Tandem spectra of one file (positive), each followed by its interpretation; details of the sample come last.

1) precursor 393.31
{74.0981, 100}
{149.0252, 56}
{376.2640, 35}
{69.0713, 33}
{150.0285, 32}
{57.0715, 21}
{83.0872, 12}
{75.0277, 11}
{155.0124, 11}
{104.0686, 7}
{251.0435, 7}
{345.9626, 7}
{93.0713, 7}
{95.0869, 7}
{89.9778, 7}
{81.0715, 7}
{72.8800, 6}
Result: Likely siloxane background ion. This scan alone may not settle the call. Estimated probability 0.93. Observed at 864 s.

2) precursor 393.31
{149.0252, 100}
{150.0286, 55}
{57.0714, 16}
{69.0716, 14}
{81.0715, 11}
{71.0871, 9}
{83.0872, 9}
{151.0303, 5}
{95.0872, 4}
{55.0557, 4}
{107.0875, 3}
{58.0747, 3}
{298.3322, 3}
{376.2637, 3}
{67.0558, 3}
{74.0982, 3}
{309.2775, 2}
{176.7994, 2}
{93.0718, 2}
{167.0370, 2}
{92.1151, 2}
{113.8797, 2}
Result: Likely siloxane background ion. This scan alone may not settle the call. Estimated probability 0.93. Observed at 882 s.

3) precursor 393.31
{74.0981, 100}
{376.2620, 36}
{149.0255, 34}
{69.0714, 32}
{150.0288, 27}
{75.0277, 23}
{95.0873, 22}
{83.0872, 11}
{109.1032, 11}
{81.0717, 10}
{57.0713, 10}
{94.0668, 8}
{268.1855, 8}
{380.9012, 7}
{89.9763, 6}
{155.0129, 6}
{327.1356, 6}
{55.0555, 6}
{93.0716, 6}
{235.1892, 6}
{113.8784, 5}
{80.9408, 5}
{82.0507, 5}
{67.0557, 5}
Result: Likely siloxane background ion. This scan alone may not settle the call. Estimated probability 0.93. Observed at 861 s.

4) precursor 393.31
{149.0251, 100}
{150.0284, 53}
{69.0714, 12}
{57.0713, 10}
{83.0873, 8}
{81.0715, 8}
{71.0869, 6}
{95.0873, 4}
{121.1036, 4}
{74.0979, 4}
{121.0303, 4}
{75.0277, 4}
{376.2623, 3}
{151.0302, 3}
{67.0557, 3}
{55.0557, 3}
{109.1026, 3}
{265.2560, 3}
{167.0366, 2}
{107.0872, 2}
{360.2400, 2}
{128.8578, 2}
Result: Likely siloxane background ion. This scan alone may not settle the call. Estimated probability 0.93. Observed at 879 s.

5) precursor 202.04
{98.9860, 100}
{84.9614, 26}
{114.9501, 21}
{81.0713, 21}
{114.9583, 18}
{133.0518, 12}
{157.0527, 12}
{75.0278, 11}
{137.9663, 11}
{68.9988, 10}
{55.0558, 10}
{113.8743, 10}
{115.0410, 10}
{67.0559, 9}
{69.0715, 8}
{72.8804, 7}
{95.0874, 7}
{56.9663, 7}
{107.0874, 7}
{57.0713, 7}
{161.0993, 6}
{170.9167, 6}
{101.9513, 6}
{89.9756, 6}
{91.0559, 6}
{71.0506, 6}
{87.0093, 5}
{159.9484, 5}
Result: Likely inorganic or metal-containing ion. This scan alone may not settle the call. Estimated probability 0.78. Observed at 311 s.

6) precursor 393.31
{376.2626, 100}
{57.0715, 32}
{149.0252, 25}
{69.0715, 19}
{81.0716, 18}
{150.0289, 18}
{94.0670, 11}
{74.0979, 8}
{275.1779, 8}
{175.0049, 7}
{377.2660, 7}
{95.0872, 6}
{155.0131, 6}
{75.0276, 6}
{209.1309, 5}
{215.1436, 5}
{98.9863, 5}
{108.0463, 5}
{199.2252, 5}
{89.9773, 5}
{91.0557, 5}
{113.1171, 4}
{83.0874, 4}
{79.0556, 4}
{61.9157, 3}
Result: Likely siloxane background ion. This scan alone may not settle the call. Estimated probability 0.93. Observed at 818 s.

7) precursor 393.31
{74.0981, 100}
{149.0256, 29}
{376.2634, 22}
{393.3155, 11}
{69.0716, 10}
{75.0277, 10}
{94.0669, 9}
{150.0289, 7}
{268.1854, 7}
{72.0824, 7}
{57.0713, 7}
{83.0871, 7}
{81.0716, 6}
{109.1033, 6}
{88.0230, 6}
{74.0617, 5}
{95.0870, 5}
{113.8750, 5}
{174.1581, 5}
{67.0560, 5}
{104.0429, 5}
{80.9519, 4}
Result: Likely siloxane background ion. This scan alone may not settle the call. Estimated probability 0.93. Observed at 853 s.

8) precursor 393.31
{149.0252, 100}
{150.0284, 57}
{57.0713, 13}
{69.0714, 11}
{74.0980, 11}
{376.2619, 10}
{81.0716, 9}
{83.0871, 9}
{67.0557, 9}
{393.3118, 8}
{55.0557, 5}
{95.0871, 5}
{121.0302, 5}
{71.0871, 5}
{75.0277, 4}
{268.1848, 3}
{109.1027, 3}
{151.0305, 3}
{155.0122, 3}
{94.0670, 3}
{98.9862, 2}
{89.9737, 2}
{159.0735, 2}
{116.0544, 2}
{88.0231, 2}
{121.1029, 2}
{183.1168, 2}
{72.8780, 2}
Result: Likely siloxane background ion. This scan alone may not settle the call. Estimated probability 0.93. Observed at 871 s.

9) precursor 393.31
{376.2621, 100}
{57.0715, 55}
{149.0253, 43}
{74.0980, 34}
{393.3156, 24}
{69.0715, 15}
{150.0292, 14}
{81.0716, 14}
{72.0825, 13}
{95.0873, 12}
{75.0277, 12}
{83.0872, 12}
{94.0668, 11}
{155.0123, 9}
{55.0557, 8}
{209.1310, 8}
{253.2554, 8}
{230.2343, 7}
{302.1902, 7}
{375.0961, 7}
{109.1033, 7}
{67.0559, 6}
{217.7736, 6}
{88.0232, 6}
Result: Likely siloxane background ion. This scan alone may not settle the call. Estimated probability 0.93. Observed at 828 s.

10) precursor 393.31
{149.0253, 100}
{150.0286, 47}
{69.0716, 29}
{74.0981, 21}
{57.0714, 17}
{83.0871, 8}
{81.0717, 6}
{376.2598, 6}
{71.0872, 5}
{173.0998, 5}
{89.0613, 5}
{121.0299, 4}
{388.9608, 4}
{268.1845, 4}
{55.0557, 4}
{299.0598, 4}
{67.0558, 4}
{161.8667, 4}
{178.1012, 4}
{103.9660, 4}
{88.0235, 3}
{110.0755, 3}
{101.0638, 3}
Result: Likely siloxane background ion. This scan alone may not settle the call. Estimated probability 0.93. Observed at 893 s.

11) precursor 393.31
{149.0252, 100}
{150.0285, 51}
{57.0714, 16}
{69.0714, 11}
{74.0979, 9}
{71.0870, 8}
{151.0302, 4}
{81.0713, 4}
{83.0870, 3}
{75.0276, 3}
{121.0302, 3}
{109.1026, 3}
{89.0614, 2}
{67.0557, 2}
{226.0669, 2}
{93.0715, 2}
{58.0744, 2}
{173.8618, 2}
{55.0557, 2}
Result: Likely siloxane background ion. This scan alone may not settle the call. Estimated probability 0.93. Observed at 886 s.

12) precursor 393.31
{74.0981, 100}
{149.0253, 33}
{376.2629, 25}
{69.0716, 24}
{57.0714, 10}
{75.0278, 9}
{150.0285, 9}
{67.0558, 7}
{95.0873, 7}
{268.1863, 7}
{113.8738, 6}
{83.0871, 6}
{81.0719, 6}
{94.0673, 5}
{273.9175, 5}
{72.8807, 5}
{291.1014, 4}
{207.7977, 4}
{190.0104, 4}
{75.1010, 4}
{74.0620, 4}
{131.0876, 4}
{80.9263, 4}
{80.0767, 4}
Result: Likely siloxane background ion. This scan alone may not settle the call. Estimated probability 0.93. Observed at 850 s.

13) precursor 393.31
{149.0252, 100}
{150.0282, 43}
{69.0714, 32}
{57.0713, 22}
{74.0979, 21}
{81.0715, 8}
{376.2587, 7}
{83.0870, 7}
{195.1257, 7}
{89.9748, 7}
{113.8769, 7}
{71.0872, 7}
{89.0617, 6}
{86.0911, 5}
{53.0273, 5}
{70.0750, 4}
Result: Likely siloxane background ion. This scan alone may not settle the call. Estimated probability 0.93. Observed at 897 s.

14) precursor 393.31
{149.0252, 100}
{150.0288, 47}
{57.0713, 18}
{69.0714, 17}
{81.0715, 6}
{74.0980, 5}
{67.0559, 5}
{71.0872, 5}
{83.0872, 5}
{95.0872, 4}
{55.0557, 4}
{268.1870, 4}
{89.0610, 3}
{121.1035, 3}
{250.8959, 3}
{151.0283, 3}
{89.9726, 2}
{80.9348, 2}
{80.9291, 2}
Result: Likely siloxane background ion. This scan alone may not settle the call. Estimated probability 0.93. Observed at 889 s.

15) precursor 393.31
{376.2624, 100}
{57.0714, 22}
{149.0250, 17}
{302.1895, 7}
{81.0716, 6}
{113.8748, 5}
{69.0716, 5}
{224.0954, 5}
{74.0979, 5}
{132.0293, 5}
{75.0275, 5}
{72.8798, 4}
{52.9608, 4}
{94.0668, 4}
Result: Likely siloxane background ion. This scan alone may not settle the call. Estimated probability 0.93. Observed at 811 s.

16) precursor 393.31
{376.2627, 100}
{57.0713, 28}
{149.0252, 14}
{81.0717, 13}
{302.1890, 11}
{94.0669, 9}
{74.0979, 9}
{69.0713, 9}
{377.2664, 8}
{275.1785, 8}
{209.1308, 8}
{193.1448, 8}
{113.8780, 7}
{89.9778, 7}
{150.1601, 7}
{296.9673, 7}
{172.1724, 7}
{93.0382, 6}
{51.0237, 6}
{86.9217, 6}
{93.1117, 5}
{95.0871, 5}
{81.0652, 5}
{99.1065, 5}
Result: Likely siloxane background ion. This scan alone may not settle the call. Estimated probability 0.93. Observed at 814 s.

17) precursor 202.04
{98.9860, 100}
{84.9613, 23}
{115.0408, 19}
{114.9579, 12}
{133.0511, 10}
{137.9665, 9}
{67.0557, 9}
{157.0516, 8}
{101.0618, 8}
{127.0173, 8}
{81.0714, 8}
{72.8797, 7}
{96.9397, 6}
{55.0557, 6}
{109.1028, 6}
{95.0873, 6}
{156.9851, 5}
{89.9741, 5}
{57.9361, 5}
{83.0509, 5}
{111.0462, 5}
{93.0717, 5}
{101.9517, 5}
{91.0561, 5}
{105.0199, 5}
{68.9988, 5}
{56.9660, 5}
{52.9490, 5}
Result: Likely inorganic or metal-containing ion. This scan alone may not settle the call. Estimated probability 0.78. Observed at 308 s.

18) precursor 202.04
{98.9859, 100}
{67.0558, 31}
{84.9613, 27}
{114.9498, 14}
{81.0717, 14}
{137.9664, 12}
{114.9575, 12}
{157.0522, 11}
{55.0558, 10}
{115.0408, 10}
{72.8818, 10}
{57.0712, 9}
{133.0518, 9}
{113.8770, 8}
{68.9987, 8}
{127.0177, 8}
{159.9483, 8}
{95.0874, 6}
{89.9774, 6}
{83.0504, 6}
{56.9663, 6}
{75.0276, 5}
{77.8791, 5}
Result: Likely inorganic or metal-containing ion. This scan alone may not settle the call. Estimated probability 0.78. Observed at 315 s.

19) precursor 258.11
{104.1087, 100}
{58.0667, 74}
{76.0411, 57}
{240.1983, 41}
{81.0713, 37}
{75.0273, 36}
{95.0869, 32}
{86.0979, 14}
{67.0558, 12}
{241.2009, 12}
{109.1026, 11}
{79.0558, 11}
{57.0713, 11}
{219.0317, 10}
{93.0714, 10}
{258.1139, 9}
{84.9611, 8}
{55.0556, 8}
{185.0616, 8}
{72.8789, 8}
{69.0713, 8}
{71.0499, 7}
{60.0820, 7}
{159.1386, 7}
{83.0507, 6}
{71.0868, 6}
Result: By mass alone: 71.0499 C4H7O+. Observed at 770 s.

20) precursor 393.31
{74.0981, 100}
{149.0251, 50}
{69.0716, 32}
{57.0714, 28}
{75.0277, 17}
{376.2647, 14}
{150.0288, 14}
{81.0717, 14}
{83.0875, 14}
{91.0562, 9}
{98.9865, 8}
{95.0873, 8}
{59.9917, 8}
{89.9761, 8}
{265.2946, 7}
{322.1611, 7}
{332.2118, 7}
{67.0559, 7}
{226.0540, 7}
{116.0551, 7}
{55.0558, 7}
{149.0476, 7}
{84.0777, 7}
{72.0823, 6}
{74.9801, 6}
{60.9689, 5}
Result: Likely siloxane background ion. This scan alone may not settle the call. Estimated probability 0.93. Observed at 857 s.

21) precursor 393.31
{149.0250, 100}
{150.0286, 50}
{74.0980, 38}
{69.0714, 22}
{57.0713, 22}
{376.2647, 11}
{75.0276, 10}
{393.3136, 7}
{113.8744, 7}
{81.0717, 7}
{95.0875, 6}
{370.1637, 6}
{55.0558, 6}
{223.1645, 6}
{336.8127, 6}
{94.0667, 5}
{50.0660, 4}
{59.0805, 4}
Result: Likely siloxane background ion. This scan alone may not settle the call. Estimated probability 0.93. Observed at 868 s.

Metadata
Listed for the study as a whole: Bacteria, Fungi
Mass spectrometer: Q Exactive Plus
Preparation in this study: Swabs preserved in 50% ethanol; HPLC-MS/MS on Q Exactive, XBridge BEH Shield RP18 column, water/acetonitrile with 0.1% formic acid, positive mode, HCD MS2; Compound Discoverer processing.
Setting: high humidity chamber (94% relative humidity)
Material: building material coupon swab
Project: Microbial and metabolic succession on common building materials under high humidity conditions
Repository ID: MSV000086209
